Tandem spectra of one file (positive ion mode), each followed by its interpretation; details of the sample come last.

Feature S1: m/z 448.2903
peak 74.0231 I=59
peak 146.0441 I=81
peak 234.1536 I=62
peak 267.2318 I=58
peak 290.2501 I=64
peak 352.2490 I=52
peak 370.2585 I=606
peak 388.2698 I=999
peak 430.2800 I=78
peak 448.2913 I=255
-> Tentative composition C22H42NO8+. A better scan would help confirm this. Observed at 5.6 min.

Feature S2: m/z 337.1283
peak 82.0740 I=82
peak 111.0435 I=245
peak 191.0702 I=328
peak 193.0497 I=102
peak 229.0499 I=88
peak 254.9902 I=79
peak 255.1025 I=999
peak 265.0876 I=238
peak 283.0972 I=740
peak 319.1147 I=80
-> Assigned ions: 283.0972 C17H15O4+, 255.1025 C16H15O3+, 191.0702 C11H11O3+. Tentative composition C17H21O7+. Observed at 5.3 min.

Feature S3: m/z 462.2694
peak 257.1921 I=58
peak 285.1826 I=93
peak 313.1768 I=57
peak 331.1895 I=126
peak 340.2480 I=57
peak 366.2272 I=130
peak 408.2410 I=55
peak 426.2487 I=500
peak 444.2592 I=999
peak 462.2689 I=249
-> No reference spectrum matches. No formula scored well. Mass differences fit H2O to 444.2592, 2 H2O to 426.2487. Observed at 5.2 min.

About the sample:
Organism or sample type: Aspergillus section Flavi
Acquired on: Agilent Quadrupole Time-of-Flight LC/MS
Material: agar culture plugs
Extract: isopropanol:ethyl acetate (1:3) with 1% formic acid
Medium: Czapek yeast agar (CYA)
Time: 7 days
Study: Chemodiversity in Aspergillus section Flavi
